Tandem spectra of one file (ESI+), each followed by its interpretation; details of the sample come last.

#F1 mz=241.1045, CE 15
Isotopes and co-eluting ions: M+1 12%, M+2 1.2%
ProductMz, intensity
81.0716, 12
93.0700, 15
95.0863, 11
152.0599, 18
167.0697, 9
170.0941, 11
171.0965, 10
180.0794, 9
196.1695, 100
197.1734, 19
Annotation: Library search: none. Formula: undetermined. Low-mass fragments fit 95.0863 C7H11+. Elutes at 2.9 min.

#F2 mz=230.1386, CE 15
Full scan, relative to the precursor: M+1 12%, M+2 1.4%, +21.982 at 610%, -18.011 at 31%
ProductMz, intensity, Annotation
67.0539, 14, C5H7+ loss of C6H13NO4
81.0702, 58, C6H9+ loss of C5H11NO4
99.0803, 35, C6H11O+ loss of C5H9NO3
107.0851, 9, C8H11+ loss of C3H9NO4
109.1018, 100, C8H13+ loss of C3H7NO4
110.1052, 15, 
156.0668, 8, C7H10NO3+ loss of C4H10O
160.0764, 9, C10H10NO+ loss of CH10O3
171.0908, 10, 
202.0894, 9, 
Annotation: Tentative composition C11H20NO4+. Estimated probability 0.67. Elutes at 3.2 min.

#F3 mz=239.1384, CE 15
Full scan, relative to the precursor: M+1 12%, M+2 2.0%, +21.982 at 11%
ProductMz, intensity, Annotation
79.0552, 38, C6H7+ loss of C6H12N2O3
91.0558, 67, C7H7+ loss of C5H12N2O3
105.0704, 59, C8H9+ loss of C4H10N2O3
107.0850, 74, C8H11+ loss of C4H8N2O3
109.0654, 82, C7H9O+ loss of C5H10N2O2
121.1021, 70, C9H13+ loss of C3H6N2O3
134.0960, 100, C9H12N+ loss of C3H7NO3
149.0947, 49, C10H13O+ loss of C2H6N2O2
149.0995, 43, 
196.1708, 38, 
Annotation: Likely formula C12H18N2O3 ([M+H]+, ion C12H19N2O3+). This scan alone may not settle the call. Estimated probability 0.89. Elutes at 3.0 min.
Ranked candidates for C12H18N2O3 [M+H]+: CC(=O)NC(CCCCn1cccc1)C(=O)O (in silico): 0.19; other: 0.81

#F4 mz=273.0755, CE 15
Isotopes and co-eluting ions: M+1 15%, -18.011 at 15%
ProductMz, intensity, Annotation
77.0390, 37, C6H5+ loss of C9H8O5
95.0500, 33, C6H7O+ loss of C9H6O4
103.0546, 33, C8H7+ loss of C7H6O5
107.0498, 40, C7H7O+ loss of C8H6O4
123.0446, 100, C7H7O2+ loss of C8H6O3
151.0391, 50, C8H7O3+ loss of C7H6O2
179.0326, 32, C9H7O4+ loss of C6H6O
225.0546, 78, C14H9O3+ loss of CH4O2
227.0697, 47, C14H11O3+ loss of CH2O2
255.0625, 56, 
Annotation: Tentatively BIDD:ER0071, O=C1c2c(O)cc(O)cc2OCC1c1ccc(O)cc1 or a related isomer (C15H12O5, [M+H]+). Estimated probability 0.51. Elutes at 3.1 min.
Ranked candidates for C15H12O5 [M+H]+: BIDD:ER0071, O=C1c2c(O)cc(O)cc2OCC1c1ccc(O)cc1: 0.39; 6-Hydroxydihydrodaidzein, O=C1c2cc(O)c(O)cc2OCC1c1ccc(O)cc1: 0.10; 8-Hydroxydihydrodaidzein, O=C1c2ccc(O)c(O)c2OCC1c1ccc(O)cc1: 0.06; other: 0.45

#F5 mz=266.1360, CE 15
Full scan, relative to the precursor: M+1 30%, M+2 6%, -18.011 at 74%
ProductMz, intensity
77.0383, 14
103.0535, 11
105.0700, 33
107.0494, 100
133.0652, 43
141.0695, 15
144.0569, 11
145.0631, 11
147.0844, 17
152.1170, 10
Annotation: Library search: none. Tentative formulas, best first: C12H21NNaO4+ (91% of fragment height). Elutes at 3.0 min.

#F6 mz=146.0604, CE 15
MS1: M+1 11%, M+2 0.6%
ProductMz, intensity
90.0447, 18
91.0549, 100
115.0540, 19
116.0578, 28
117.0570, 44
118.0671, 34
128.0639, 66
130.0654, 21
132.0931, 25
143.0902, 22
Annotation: Tentative composition C9H8NO+. Much of the strong signal is not assigned to this ion. Elutes at 3.3 min.

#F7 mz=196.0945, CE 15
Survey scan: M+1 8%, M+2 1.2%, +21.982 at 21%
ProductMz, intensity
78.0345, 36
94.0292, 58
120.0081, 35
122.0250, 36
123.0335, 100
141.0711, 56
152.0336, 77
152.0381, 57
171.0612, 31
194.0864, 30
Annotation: Tentative composition C8H15NNaO3+. The call may need more than this one scan. Much of the strong signal is not assigned to this ion. Elutes at 3.1 min.

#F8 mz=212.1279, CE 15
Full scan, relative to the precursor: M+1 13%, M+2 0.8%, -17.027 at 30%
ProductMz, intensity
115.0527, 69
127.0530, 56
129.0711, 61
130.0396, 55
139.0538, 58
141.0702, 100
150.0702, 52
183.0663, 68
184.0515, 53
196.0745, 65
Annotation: Tentative composition C11H18NO3+. Much of the strong signal is not assigned to this ion. Elutes at 3.2 min.

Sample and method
Instrument: Waters SYNAPT G2-S
